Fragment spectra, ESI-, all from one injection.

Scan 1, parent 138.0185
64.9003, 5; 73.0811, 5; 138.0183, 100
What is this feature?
Likely inorganic or metal-containing ion. A better scan would help confirm this. Confidence 0.78. Observed at 11.3 min. Collision energy 21.5.

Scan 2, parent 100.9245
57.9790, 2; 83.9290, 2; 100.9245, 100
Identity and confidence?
Likely inorganic or metal-containing ion. A better scan would help confirm this. Confidence 0.78. The spectrum may be mixed. Observed at 11.3 min. Collision energy 21.5.

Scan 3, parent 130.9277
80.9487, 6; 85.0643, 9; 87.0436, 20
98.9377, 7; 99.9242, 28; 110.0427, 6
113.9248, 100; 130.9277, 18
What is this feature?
Likely inorganic or metal-containing ion. Confidence 0.80. Observed at 11.3 min. Collision energy 21.5.

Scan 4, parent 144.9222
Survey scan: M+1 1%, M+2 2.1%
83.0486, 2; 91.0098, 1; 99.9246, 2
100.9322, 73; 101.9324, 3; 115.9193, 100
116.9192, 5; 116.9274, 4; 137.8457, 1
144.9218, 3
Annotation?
Likely inorganic or metal-containing ion. Confidence 0.80. Observed at 11.3 min. Collision energy 21.5.

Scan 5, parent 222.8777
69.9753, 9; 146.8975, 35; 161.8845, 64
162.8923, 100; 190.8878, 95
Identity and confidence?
Likely inorganic or metal-containing ion. Confidence 0.80. Observed at 11.3 min. Collision energy 21.5.

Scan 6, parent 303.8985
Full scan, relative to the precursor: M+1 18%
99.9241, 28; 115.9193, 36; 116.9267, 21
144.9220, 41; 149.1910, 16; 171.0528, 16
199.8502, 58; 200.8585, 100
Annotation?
Likely inorganic or metal-containing ion. Confidence 0.80. Observed at 11.3 min. Collision energy 21.5.

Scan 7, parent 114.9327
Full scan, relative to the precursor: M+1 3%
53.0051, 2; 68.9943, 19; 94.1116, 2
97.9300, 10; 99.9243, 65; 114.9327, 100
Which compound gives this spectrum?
Likely inorganic or metal-containing ion. A better scan would help confirm this. Confidence 0.78. Observed at 11.3 min. Collision energy 21.5.

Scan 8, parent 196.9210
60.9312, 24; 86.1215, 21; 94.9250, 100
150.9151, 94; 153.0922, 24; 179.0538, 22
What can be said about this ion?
Likely inorganic or metal-containing ion. A better scan would help confirm this. Confidence 0.78. Observed at 11.3 min. Collision energy 21.5.

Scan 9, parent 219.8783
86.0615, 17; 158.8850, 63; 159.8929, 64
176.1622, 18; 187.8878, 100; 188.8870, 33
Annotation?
Likely inorganic or metal-containing ion. Confidence 0.80. Observed at 11.3 min. Collision energy 21.5.

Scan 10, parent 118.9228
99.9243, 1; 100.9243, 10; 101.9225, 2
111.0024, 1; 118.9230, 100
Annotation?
Likely inorganic or metal-containing ion. Confidence 0.80. The spectrum may be mixed. Observed at 11.3 min. Collision energy 21.5.

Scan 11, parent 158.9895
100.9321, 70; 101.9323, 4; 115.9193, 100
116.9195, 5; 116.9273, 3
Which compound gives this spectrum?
Likely inorganic or metal-containing ion. Confidence 0.80. The spectrum may be mixed. Observed at 11.4 min. Collision energy 21.5.

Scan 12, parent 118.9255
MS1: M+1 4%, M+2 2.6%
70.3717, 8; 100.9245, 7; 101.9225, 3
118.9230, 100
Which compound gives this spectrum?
Likely inorganic or metal-containing ion. A better scan would help confirm this. Confidence 0.78. Observed at 11.4 min. Collision energy 21.5.

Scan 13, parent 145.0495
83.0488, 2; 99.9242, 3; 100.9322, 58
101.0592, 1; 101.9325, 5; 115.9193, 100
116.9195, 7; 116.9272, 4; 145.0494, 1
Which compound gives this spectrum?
Likely inorganic or metal-containing ion. Confidence 0.80. The spectrum may be mixed. Observed at 11.4 min. Collision energy 21.5.

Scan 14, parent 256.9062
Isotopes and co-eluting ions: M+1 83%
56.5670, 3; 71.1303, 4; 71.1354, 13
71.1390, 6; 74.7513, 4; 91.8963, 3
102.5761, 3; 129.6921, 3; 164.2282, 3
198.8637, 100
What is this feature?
Likely inorganic or metal-containing ion. A better scan would help confirm this. Confidence 0.78. Observed at 11.4 min. Collision energy 21.5.

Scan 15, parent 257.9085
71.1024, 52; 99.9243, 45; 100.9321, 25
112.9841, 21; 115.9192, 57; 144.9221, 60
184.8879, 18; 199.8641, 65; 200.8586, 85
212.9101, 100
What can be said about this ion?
Likely inorganic or metal-containing ion. Confidence 0.80. Observed at 11.4 min. Collision energy 21.5.

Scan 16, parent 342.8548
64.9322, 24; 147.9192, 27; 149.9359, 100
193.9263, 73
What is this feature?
Likely inorganic or metal-containing ion. Confidence 0.65. Observed at 11.4 min. Collision energy 21.5.

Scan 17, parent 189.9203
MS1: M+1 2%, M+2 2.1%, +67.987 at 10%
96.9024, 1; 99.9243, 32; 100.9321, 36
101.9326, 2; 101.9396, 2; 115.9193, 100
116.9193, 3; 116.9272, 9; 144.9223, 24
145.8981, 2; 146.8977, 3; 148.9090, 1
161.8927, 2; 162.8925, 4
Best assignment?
Likely inorganic or metal-containing ion. Confidence 0.80. Observed at 11.4 min. Collision energy 21.5.

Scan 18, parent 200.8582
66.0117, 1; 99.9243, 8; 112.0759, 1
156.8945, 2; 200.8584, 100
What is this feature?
Likely inorganic or metal-containing ion. Confidence 0.65. Observed at 11.4 min. Collision energy 21.5.

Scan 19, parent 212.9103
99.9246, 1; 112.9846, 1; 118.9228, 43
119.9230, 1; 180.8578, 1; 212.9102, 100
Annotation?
Likely inorganic or metal-containing ion. Confidence 0.80. Observed at 11.4 min. Collision energy 21.5.

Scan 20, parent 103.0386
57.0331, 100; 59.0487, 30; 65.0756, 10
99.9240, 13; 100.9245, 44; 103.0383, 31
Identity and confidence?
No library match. No formula scored well. Losses from the precursor: CH2O2 to 57.0331. The spectrum may be mixed. Observed at 11.4 min. Collision energy 21.5.

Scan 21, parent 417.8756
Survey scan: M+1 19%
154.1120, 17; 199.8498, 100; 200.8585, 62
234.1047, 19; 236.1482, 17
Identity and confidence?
Likely inorganic or metal-containing ion. A better scan would help confirm this. Confidence 0.78. Observed at 11.4 min. Collision energy 21.5.

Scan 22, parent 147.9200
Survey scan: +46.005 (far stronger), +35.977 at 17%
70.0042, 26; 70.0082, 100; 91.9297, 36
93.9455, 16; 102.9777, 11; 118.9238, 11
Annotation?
Likely inorganic or metal-containing ion. A better scan would help confirm this. Confidence 0.78. Observed at 11.4 min. Collision energy 21.5.

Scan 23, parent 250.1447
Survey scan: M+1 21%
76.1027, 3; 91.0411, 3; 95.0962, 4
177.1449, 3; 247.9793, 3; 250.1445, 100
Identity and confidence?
Likely inorganic or metal-containing ion. A better scan would help confirm this. Confidence 0.78. Observed at 11.4 min. Collision energy 21.5.

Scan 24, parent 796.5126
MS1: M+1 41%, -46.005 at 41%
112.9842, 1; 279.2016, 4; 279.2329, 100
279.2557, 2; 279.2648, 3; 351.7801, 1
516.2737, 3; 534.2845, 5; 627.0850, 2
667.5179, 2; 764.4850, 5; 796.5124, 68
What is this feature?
Tentative composition C43H75NO10P-. This ion alone may not settle the call. Confidence 0.74. Observed at 11.4 min. Collision energy 21.5.
Annotated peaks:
- 796.5124: precursor
- 764.4850: C42H71NO9P- (loss of CH4O)
- 534.2845: C25H45NO9P-
- 279.2329: C18H31O2-

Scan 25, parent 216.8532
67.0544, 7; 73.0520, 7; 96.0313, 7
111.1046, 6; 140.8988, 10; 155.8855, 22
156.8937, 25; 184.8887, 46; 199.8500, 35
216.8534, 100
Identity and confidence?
Likely inorganic or metal-containing ion. Confidence 0.80. Observed at 11.4 min. Collision energy 21.5.

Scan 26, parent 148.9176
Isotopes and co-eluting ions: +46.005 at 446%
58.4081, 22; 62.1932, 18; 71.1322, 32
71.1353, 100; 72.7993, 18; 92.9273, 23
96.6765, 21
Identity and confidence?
Likely inorganic or metal-containing ion. A better scan would help confirm this. Confidence 0.78. Observed at 11.5 min. Collision energy 21.5.

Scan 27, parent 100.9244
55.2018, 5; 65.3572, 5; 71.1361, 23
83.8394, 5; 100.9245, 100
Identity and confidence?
Likely inorganic or metal-containing ion. A better scan would help confirm this. Confidence 0.78. The spectrum may be mixed. Observed at 11.5 min. Collision energy 21.5.

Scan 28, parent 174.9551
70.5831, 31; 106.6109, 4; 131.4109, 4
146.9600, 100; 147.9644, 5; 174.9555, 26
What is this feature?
Likely inorganic or metal-containing ion. A better scan would help confirm this. Confidence 0.78. Observed at 11.5 min. Collision energy 21.5.

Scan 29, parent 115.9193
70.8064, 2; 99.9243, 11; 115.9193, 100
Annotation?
Likely inorganic or metal-containing ion. A better scan would help confirm this. Confidence 0.78. Observed at 11.5 min. Collision energy 21.5.

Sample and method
Source: Solanum lycopersicum
Mass spectrometer: Thermo Q Exactive Plus Orbitrap
Sample: material: roots; treatment: hypoxia (48 h waterlogging); method: C30 reversed phase, negative mode; strain: Moneymaker; extract: isopropanol/chloroform/methanol lipid extraction
Data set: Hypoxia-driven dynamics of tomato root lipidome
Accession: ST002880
